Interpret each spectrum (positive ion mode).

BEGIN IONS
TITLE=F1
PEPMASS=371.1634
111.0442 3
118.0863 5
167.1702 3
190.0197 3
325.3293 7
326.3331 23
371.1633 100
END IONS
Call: By mass alone: 118.0863 C5H12NO2+, 111.0442 C6H7O2+. RT 12.7 min.

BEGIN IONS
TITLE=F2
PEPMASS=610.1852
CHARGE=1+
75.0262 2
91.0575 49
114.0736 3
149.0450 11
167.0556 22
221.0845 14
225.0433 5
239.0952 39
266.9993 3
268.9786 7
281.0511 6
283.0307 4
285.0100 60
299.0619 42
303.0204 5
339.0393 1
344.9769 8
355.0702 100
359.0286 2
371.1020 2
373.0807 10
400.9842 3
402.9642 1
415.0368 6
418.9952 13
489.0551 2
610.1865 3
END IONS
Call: Reads as siloxane background ion. RT 12.2 min.

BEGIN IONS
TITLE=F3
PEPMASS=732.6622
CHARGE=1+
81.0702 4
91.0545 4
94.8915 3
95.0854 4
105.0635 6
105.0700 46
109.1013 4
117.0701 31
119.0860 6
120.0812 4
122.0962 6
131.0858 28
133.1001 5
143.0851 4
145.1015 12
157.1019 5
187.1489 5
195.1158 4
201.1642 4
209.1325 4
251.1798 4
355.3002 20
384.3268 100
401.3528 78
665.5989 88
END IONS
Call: Tentative formulas, best first: C45H86N3O4+, score 0.32. By mass alone: 145.1015 C11H13+, 131.0858 C10H11+, 122.0962 C8H12N+, 119.0860 C9H11+, 117.0701 C9H9+, 105.0700 C8H9+. RT 12.2 min.

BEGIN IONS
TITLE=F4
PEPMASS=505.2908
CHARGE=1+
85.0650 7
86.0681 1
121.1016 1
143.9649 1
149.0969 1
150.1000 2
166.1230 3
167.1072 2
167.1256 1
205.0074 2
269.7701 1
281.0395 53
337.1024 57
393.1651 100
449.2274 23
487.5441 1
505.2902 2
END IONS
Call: Ion formula probably C29H46O3PS+. RT 12.3 min.
Chance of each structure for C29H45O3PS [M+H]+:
- CSP(=O)(Oc1ccc(C(C)(C)C)cc1C(C)(C)C)Oc1ccc(C(C)(C)C)cc1C(C)(C)C (in silico): 0.16
- something else: 0.84
Fragment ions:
- 505.2902 = C29H46O3PS+ (precursor)
- 449.2274 = C25H38O3PS+ (C4H8 lost)
- 393.1651 = C21H30O3PS+ (C8H16 lost)
- 337.1024 = C17H22O3PS+ (C12H24 lost)
- 281.0395 = C13H14O3PS+

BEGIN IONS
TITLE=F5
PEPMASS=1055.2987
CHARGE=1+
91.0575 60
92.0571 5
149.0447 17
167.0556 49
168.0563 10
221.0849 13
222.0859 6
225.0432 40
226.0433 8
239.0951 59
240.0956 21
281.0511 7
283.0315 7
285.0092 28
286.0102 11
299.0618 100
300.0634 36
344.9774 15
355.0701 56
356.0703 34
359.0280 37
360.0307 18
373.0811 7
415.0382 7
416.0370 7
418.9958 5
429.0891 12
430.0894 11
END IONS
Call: Reads as siloxane background ion. RT 12.1 min.

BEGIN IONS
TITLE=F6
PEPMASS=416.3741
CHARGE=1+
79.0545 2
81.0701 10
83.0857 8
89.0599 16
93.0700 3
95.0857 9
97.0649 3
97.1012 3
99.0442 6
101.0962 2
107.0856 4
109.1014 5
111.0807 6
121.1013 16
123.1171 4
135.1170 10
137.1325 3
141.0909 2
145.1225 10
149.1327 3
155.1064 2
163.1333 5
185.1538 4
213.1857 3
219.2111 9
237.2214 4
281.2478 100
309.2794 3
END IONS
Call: Tentative formulas, best first: C24H50NO4+, score 0.56. Assuming C24H50NO4+: assigned ions: 219.2111 C16H27+, 163.1333 C8H19O3+, 145.1225 C8H17O2+, 135.1170 C10H15+, 123.1171 C9H15+, 121.1013 C9H13+, 111.0807 C7H11O+, 109.1014 C8H13+, 107.0856 C8H11+, 99.0442 C5H7O2+, 95.0857 C7H11+, 83.0857 C6H11+, 81.0701 C6H9+. RT 12.2 min.

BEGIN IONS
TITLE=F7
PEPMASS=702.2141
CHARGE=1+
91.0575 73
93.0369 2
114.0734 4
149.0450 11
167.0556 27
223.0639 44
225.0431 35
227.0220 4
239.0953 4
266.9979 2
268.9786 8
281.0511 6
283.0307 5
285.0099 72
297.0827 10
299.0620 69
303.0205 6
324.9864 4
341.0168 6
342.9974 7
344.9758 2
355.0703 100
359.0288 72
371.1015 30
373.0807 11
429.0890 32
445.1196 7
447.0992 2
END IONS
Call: Reads as siloxane background ion. RT 12.0 min.

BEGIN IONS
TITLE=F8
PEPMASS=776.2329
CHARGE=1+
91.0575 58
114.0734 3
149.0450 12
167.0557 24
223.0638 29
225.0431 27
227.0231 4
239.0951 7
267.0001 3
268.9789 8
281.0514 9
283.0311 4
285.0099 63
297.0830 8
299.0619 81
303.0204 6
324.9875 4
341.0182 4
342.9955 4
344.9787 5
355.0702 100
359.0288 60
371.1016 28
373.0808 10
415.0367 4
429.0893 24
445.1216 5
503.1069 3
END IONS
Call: Reads as siloxane background ion. RT 12.7 min.

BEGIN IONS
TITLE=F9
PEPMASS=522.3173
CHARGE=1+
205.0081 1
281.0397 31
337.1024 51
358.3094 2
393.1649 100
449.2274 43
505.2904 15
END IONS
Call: Ion formula probably C29H49NO3PS+. Another ion of the same compound would help confirm this. RT 12.3 min.
Fragment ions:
- 505.2904 = C29H46O3PS+ (NH3 lost)
- 449.2274 = C25H38O3PS+ (C4H11N lost)
- 393.1649 = C21H30O3PS+ (C8H19N lost)
- 337.1024 = C17H22O3PS+ (C12H27N lost)

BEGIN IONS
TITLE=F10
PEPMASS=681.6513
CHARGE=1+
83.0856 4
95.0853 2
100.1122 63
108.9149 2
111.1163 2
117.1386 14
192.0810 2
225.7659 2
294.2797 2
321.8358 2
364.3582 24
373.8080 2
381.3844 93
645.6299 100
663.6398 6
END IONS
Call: [M+H]+ of C42H84N2O4; a weak lead is CCCCCCC(O)CCCCCCCCCCC(=O)NCCCCCCNC(=O)CCCCCCCCCCC(O)CCCCCC or something close to it. Class: Fatty Acyls. RT 12.7 min.
Chance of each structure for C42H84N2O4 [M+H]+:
- CCCCCCC(O)CCCCCCCCCCC(=O)NCCCCCCNC(=O)CCCCCCCCCCC(O)CCCCCC: 0.59
- something else: 0.41
Fragment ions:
- 663.6398 = C42H83N2O3+ (H2O lost)
- 645.6299 = C42H81N2O2+ (2 H2O lost)
- 381.3844 = C24H49N2O+
- 364.3582 = C24H46NO+
- 117.1386 = C6H17N2+
- 100.1122 = C6H14N+

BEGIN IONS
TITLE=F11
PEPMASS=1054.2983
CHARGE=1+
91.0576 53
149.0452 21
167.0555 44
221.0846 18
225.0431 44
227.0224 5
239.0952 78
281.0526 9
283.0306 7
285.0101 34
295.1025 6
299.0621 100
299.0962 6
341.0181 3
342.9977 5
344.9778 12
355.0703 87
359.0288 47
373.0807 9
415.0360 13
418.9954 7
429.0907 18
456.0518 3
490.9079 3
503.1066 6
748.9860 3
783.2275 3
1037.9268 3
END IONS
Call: Reads as siloxane background ion. RT 12.0 min.

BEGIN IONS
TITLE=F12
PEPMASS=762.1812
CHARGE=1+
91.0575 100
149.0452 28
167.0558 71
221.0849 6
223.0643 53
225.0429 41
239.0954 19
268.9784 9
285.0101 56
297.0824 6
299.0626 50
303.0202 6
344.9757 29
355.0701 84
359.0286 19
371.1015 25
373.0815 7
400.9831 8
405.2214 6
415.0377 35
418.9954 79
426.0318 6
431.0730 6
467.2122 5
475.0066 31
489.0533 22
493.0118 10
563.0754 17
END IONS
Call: Reads as siloxane background ion. RT 12.1 min.

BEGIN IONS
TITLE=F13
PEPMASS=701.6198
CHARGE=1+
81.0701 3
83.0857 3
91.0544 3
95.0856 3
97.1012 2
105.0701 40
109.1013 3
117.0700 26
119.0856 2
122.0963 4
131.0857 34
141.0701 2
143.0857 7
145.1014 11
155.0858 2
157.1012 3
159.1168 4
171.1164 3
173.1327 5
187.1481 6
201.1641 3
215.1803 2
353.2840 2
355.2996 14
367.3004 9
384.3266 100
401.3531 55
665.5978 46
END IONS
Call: [M+H]+ of C44H80N2O4; a weak lead is CCCCCCC(O)CCCCCCCCCCC(=O)NCc1cccc(CNC(=O)CCCCCCCCCCC(O)CCCCCC)c1 or something close to it. Class: Fatty Acyls. RT 12.2 min.
Chance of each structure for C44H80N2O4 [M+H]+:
- CCCCCCC(O)CCCCCCCCCCC(=O)NCc1cccc(CNC(=O)CCCCCCCCCCC(O)CCCCCC)c1: 0.53
- something else: 0.47
Fragment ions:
- 665.5978 = C44H77N2O2+ (2 H2O lost)
- 401.3531 = C26H45N2O+
- 384.3266 = C26H42NO+
- 367.3004 = C26H39O+
- 355.2996 = C25H39O+
- 187.1481 = C14H19+
- 173.1327 = C13H17+
- 159.1168 = C12H15+
- 145.1014 = C11H13+
- 143.0857 = C11H11+
- 131.0857 = C10H11+
- 122.0963 = C8H12N+
- 117.0700 = C9H9+
- 105.0701 = C8H9+

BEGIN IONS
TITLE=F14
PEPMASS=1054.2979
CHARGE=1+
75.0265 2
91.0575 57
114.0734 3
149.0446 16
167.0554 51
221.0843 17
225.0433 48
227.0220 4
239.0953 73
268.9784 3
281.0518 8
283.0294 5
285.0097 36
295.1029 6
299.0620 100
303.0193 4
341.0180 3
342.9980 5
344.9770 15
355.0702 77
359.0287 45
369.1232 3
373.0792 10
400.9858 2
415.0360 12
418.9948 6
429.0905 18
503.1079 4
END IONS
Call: Reads as siloxane background ion. RT 12.7 min.

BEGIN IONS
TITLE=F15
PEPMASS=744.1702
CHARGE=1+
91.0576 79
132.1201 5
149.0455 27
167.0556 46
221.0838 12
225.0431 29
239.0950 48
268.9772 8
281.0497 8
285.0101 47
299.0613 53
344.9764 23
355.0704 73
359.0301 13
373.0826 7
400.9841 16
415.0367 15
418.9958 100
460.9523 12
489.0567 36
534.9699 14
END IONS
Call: Reads as siloxane background ion. RT 12.7 min.

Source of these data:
Source given for the study: environmental samples
MS platform: Q Exactive
Preparation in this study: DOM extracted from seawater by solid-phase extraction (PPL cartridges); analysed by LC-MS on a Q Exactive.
Method: Q Exactive LC-MS
Material: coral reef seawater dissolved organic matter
Extract: solid-phase extraction (PPL)
Setting: coral reef
Project: DOM - Curacao Coral Reef
Tags: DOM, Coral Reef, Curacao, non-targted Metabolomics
